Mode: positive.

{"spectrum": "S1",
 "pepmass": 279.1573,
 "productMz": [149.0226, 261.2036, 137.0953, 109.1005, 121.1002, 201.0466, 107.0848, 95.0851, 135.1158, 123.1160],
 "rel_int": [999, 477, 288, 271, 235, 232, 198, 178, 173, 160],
 "assignment": ["C8H5O3+", "", "C9H13O+", "C8H13+", "C9H13+", "", "C8H11+", "C7H11+", "C10H15+", "C9H15+"]}
Result: C16H23O4+; most likely C16H22O4 as [M+H]+. No structure assigned. Likely class: Benzene and substituted derivatives. (p = 0.83). RT 1038 s.
Candidates for C16H22O4 [M+H]+, with the chance of each: Dibutyl phthalate, CCCCOC(=O)c1ccccc1C(=O)OCCCC 0.09; Octyl hydrogen phthalate, CCCCCCCCOC(=O)c1ccccc1C(=O)O 0.03; not listed 0.88

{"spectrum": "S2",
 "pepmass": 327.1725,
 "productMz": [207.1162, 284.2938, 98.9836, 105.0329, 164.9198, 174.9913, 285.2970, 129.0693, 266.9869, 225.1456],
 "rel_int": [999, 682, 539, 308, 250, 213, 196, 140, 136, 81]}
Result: Ion formula probably C24H23O+. RT 1043 s.

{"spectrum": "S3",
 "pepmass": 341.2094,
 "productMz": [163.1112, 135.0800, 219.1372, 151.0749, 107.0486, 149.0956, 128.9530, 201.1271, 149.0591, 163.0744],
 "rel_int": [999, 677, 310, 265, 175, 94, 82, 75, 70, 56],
 "assignment": ["C11H15O+", "C9H11O+", "C14H19O2+", "C9H11O2+", "C7H7O+", "C10H13O+", "", "C14H17O+", "C9H9O2+", "C10H11O2+"]}
Result: C22H29O3+; most likely C22H28O3 as [M+H]+. No structure assigned. (p = 0.86). RT 1056 s.

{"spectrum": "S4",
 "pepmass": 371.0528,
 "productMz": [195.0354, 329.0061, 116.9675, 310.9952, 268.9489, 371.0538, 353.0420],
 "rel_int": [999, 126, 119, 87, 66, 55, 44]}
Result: Likely metal adduct ion. This scan alone may not settle the call. (p = 0.73). RT 1087 s.

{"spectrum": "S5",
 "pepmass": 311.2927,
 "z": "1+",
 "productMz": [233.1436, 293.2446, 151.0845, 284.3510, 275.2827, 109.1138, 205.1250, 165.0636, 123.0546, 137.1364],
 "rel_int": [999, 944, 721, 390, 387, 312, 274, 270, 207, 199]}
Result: Ion formula probably C20H39O2+. Much of the strong signal is not assigned to this ion. RT 1094 s.

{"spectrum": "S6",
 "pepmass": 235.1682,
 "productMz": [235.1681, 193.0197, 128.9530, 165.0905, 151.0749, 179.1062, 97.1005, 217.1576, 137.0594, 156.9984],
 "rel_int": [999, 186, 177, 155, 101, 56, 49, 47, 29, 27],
 "assignment": ["C15H23O2+ (precursor)", "", "", "C10H13O2+ loss of C5H10", "C9H11O2+ loss of C6H12", "C11H15O2+ loss of C4H8", "C7H13+", "C15H21O+ loss of H2O", "C8H9O2+ loss of C7H14", ""]}
Result: C15H23O2+; most likely C15H22O2 as [M+H]+. No structure assigned. (p = 0.91). RT 1102 s.

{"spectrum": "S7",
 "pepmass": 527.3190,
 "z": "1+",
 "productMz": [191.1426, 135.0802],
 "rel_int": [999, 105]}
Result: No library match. Candidate ion formulas, none certain: C29H43N4O5+ (67% of fragment height). Fragments with one fitting formula: 135.0802 C9H11O+. RT 1119 s.

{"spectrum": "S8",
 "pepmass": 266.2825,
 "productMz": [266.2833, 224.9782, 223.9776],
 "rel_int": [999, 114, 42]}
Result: Ion formula probably C18H36N+. This scan alone may not settle the call. RT 1133 s.

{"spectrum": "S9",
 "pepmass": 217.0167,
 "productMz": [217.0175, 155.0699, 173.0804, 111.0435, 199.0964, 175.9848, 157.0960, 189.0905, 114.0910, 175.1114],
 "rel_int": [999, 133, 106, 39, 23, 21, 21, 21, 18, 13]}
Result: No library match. No confident formula. Fragments with one fitting formula: 111.0435 C6H7O2+. RT 1159 s.

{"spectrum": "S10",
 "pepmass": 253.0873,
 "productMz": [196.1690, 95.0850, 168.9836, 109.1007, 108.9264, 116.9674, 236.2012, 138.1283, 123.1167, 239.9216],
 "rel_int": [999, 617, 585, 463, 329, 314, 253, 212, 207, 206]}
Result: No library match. No confident formula. Fragments with one fitting formula: 123.1167 C9H15+, 109.1007 C8H13+, 95.0850 C7H11+. RT 1162 s.

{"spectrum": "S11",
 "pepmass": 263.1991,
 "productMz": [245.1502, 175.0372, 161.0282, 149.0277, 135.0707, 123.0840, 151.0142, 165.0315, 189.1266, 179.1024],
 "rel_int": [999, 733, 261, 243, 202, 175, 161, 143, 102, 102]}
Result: Ion formula C17H27O2+; adduct and structure open. This scan alone may not settle the call. Much of the strong signal is not assigned to this ion. RT 1171 s.

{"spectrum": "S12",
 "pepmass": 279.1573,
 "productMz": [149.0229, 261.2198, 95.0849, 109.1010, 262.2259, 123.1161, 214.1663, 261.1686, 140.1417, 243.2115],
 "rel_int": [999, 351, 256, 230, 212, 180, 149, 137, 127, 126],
 "assignment": ["C8H5O3+", "", "C7H11+", "C8H13+", "", "C9H15+", "", "", "", ""]}
Result: C16H23O4+; most likely C16H22O4 as [M+H]+. No structure assigned. (p = 0.88). RT 1171 s.
Candidates for C16H22O4 [M+H]+, with the chance of each: Dibutyl phthalate, CCCCOC(=O)c1ccccc1C(=O)OCCCC 0.09; Octyl hydrogen phthalate, CCCCCCCCOC(=O)c1ccccc1C(=O)O 0.04; Diisobutyl phthalate, CC(C)COC(=O)c1ccccc1C(=O)OCC(C)C 0.03; not listed 0.84

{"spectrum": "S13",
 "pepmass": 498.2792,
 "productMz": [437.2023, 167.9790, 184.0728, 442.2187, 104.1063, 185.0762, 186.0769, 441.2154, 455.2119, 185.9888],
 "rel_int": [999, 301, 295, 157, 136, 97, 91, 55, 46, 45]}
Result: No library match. No confident formula. Neutral losses: C4H8 to 442.2187. Fragments with one fitting formula: 104.1063 C5H14NO+. RT 1188 s.

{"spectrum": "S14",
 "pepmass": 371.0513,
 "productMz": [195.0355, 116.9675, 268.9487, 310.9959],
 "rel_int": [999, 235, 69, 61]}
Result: Likely metal adduct ion. (p = 0.78). RT 1197 s.

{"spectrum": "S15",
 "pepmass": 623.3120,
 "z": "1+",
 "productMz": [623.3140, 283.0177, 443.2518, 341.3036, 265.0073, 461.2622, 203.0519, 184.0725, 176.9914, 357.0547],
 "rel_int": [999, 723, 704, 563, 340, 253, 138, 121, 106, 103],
 "assignment": ["C27H53NaO12P+ (precursor)", "C6H13NaO9P+", "C21H41NaO6P+", "C21H41O3+", "C6H11NaO8P+", "C21H43NaO7P+", "C6H12NaO6+", "C9H12O4+•", "C3H7NaO5P+", "C9H19NaO11P+"]}
Result: Likely the lipid LPI 18:0 (C27H53O12P, [M+Na]+). (p = 0.74). RT 1202 s.

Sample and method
Organism: Homo sapiens
MS platform: LTQ Orbitrap Velos
Run details: method: lipidomics, positive mode; time: 0 hours; material: Calu-3 2B4 cells; treatment: MERS-CoV delta16 mutant infection
Title: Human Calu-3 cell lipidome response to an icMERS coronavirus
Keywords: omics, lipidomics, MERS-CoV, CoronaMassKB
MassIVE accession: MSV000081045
